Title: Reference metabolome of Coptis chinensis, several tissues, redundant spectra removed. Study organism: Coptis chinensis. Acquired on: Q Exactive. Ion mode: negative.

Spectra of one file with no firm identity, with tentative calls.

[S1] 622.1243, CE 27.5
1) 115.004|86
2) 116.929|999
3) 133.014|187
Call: Reads as inorganic or metal-containing ion. Estimated probability 0.80.

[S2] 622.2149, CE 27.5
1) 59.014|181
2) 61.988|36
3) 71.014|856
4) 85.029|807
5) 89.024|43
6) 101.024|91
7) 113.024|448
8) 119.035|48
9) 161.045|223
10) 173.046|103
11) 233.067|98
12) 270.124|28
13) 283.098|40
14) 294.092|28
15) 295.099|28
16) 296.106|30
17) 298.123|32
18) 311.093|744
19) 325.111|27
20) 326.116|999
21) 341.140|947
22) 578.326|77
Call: Ranked ion formulas (unconfirmed): C29H36NO14- (95% of fragment height). Under C29H36NO14-: peaks explained: 341.140 C20H21O5-, 311.093 C18H15O5-, 283.098 C17H15O4-, 233.067 C9H13O7-, 173.046 C7H9O5-, 161.045 C6H9O5-, 119.035 C4H7O4-, 113.024 C5H5O3-, 101.024 C4H5O3-, 89.024 C3H5O3-, 85.029 C4H5O2-, 71.014 C3H3O2-, 59.014 C2H3O2-. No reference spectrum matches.

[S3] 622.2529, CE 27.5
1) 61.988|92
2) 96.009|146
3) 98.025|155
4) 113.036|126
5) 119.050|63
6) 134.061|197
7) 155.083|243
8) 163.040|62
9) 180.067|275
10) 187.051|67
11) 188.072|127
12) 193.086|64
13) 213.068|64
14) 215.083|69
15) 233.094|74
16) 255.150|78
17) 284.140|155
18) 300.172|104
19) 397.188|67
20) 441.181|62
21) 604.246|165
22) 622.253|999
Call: By mass alone: 155.083 C7H11N2O2-, 113.036 C4H5N2O2-, 98.025 C4H4NO2-, 96.009 C4H2NO2-. Ranked ion formulas (unconfirmed): C31H36N5O9- (94% of fragment height). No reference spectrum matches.

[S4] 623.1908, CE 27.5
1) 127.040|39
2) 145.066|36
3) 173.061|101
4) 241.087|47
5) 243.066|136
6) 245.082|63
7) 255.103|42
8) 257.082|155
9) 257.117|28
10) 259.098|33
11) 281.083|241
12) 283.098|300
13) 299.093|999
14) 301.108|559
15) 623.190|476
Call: Ranked ion formulas (unconfirmed): C36H31O10- (93% of fragment height). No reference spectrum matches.

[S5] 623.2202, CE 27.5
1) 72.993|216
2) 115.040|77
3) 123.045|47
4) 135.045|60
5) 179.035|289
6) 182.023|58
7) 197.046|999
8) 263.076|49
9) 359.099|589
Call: By mass alone: 115.040 C5H7O3-, 72.993 C2HO3-. Ranked ion formulas (unconfirmed): C27H35N4O13- (96% of fragment height). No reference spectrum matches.

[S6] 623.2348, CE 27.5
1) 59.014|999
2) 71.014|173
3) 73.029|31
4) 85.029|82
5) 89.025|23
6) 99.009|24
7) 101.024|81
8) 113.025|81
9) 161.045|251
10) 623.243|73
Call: Ranked ion formulas (unconfirmed): C30H39O14- (94% of fragment height); C34H41O7P2- (94% of fragment height). The first would be C30H40O14 as [M-H]-. Under C30H39O14-: main product ions: 161.045 C6H9O5-, 113.025 C5H5O3-, 101.024 C4H5O3-, 85.029 C4H5O2-, 71.014 C3H3O2-, 59.014 C2H3O2-. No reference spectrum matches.

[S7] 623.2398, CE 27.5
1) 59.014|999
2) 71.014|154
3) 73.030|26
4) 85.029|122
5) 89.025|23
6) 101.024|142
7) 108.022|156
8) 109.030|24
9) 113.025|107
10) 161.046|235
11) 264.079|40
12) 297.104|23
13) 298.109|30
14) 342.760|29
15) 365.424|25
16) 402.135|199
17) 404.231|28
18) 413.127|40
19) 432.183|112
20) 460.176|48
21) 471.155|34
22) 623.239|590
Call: By mass alone: 161.046 C6H9O5-, 113.025 C5H5O3-, 101.024 C4H5O3-, 85.029 C4H5O2-, 71.014 C3H3O2-, 59.014 C2H3O2-. Often a marker: 161.046 (hexose fragment); isomers are possible. Ranked ion formulas (unconfirmed): C36H35N2O8- (95% of fragment height). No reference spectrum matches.

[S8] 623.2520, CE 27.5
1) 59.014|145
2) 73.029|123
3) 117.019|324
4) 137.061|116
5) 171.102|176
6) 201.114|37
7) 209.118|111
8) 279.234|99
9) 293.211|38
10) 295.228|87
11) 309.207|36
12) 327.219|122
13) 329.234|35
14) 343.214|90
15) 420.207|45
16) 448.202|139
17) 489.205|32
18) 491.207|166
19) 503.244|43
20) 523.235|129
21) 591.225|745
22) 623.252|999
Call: Mass differences fit CH4O to 591.225. By mass alone: 73.029 C3H5O2-, 59.014 C2H3O2-. No confident formula. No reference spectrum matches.

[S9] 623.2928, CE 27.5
1) 59.014|855 [C2H3O2-]
2) 71.014|713 [C3H3O2-]
3) 73.029|133 [C3H5O2-]
4) 83.014|57 [C4H3O2-]
5) 85.029|243 [C4H5O2-]
6) 89.024|206 [C3H5O3-]
7) 101.024|569 [C4H5O3-]
8) 105.019|219 [C3H5O4-]
9) 113.024|375 [C5H5O3-]
10) 115.040|119 [C5H7O3-]
11) 137.025|110 [C7H5O3-]
12) 145.029|65 [C9H5O2-]
13) 164.047|61
14) 180.042|55
15) 181.051|137 [C9H9O4-]
16) 265.072|183 [C13H13O6-]
17) 409.153|58
18) 503.196|62
19) 519.282|789 [C25H43O11-]
20) 537.292|367 [C25H45O12- (loss of C3H2O3)]
21) 575.215|129
22) 579.302|999 [C27H47O13- (loss of CO2)]
Call: Ion formula probably C28H47O15-. Estimated probability 0.84.

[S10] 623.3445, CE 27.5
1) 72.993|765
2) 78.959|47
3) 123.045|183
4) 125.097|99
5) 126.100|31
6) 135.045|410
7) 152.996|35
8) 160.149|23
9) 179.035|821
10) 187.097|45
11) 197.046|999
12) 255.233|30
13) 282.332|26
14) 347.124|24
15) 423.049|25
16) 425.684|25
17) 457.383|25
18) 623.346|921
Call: By mass alone: 125.097 C8H13O-, 123.045 C7H7O2-, 72.993 C2HO3-. Ranked ion formulas (unconfirmed): C34H47N4O7- (77% of fragment height). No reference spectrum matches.

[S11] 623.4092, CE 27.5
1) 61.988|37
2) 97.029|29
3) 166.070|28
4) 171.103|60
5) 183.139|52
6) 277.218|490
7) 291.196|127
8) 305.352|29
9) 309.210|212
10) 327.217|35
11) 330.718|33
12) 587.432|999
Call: Mass differences fit HCl to 587.432. By mass alone: 171.103 C9H15O3-. No confident formula. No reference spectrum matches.

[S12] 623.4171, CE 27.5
1) 59.014|147 [C2H3O2-]
2) 61.988|11
3) 71.014|80 [C3H3O2-]
4) 79.895|10
5) 89.024|109 [C3H5O3-]
6) 94.981|19
7) 101.025|108 [C4H5O3-]
8) 113.024|49 [C5H5O3-]
9) 119.035|45 [C4H7O4-]
10) 245.853|11
11) 345.319|19
12) 425.344|19 [C29H45O2-]
13) 443.353|190 [C29H47O3-]
14) 461.365|58 [C29H49O4-]
15) 547.237|12
16) 549.218|14
17) 587.434|18
18) 591.228|13
19) 623.417|999 [C35H59O9- precursor]
Call: C35H59O9-; most likely C35H60O9 as [M-H]-. No structure assigned. Estimated probability 0.89.

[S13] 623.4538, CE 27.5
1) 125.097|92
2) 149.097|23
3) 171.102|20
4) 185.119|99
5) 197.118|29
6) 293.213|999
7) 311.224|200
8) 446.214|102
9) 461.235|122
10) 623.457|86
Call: Ranked ion formulas (unconfirmed): C36H63O8- (62% of fragment height); C37H59N4O4- (65% of fragment height). Under C36H63O8-: assigned ions: 311.224 C18H31O4-, 293.213 C18H29O3-, 185.119 C10H17O3-, 125.097 C8H13O-. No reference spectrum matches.

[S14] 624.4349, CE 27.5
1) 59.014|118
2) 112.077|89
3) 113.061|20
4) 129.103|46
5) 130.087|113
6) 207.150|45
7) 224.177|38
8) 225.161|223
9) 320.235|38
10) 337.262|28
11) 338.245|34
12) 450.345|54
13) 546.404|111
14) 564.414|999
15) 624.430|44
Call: Mass differences fit C2H4O2 to 564.414. By mass alone: 130.087 C6H12NO2-, 112.077 C6H10NO-, 59.014 C2H3O2-. No confident formula. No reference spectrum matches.

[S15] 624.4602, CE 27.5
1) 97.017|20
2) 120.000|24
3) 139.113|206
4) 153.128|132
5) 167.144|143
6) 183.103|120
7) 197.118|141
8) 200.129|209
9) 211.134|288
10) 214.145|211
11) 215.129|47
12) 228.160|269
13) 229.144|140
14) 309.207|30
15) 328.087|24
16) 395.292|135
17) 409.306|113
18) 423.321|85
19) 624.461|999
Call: Ranked ion formulas (unconfirmed): C32H67NO8P- (100% of fragment height). Under C32H67NO8P-: fragment formulas: 395.292 C20H44O5P-, 309.207 C18H29O4-, 229.144 C12H21O4-, 228.160 C12H22NO3-, 215.129 C11H19O4-, 214.145 C11H20NO3-, 211.134 C12H19O3-, 200.129 C10H18NO3-, 197.118 C11H17O3-, 183.103 C10H15O3-, 167.144 C11H19O-, 153.128 C10H17O-, 139.113 C9H15O-. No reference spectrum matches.
